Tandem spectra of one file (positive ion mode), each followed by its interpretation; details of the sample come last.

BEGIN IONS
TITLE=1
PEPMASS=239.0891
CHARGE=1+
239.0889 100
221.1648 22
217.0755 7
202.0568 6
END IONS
Best ion formula, uncertain: C10H16NaO5+. Another ion of the same compound would help confirm this. It comes off at 166 s.

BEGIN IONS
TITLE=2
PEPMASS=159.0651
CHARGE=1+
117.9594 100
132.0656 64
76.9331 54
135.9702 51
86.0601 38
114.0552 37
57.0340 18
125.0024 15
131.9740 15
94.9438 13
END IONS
Best ion formula, uncertain: C7H11O4+. This scan alone may not settle the call. Much of the strong signal is not assigned to this ion. It comes off at 174 s.

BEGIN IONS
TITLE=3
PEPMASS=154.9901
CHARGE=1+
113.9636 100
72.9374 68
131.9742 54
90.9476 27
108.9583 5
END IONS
Likely inorganic or metal-containing ion. It comes off at 169 s.

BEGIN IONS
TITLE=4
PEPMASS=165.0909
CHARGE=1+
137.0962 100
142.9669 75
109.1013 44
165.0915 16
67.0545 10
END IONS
Fragments: 137.0962 C9H13O+, 109.1013 C8H13+, 67.0545 C5H7+. Likely formula C10H12O2 ([M+H]+, ion C10H13O2+). It comes off at 178 s.
Ranked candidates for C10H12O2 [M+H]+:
- Duroquinone, CC1=C(C)C(=O)C(C)=C(C)C1=O: 0.49
- other: 0.51

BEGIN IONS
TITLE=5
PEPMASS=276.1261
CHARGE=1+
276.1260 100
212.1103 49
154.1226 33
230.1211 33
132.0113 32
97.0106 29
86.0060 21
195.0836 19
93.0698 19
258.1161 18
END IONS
[M+H]+ of C12H21NO4S; best candidate, uncertain: 2-(7-carboxyheptyl)-1,3-thiazolidine-4-carboxylic acid, O=C(O)CCCCCCCC1NC(C(=O)O)CS1. It comes off at 169 s.
Ranked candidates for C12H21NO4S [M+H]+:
- 2-(7-carboxyheptyl)-1,3-thiazolidine-4-carboxylic acid, O=C(O)CCCCCCCC1NC(C(=O)O)CS1: 0.68
- other: 0.32

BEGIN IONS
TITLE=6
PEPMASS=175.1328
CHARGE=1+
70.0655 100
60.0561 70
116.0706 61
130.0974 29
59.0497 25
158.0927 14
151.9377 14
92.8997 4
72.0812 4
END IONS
By mass alone: 130.0974 C5H12N3O+, 116.0706 C5H10NO2+. It comes off at 178 s.

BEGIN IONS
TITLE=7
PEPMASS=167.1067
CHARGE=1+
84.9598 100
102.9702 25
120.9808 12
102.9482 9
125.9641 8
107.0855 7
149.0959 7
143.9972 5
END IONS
Composition C10H15O2+; not identified further. This scan alone may not settle the call. Much of the strong signal is not assigned to this ion. It comes off at 176 s.

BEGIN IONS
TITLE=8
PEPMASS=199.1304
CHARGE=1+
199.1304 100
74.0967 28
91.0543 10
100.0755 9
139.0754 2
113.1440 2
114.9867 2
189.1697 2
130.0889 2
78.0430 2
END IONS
Best ion formula, uncertain: C14H16N+. The selected precursor is its M+1 isotope peak. It comes off at 165 s.

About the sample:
Organism: Rattus norvegicus
Acquired on: Q Exactive
Preparation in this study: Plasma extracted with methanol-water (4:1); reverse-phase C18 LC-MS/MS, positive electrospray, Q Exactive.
Sample metadata: strain: Sprague-Dawley; latitude and longitude as deposited: 40.10 N, 102.50 W; material: blood plasma; method: C18 reverse phase, positive mode, Q Exactive; light cycle: circadian disruption; time: day 60; treatment: prebiotic diet; extract: methanol-water (4:1)
Data set: ONR Primary - Rat - plasma
Repository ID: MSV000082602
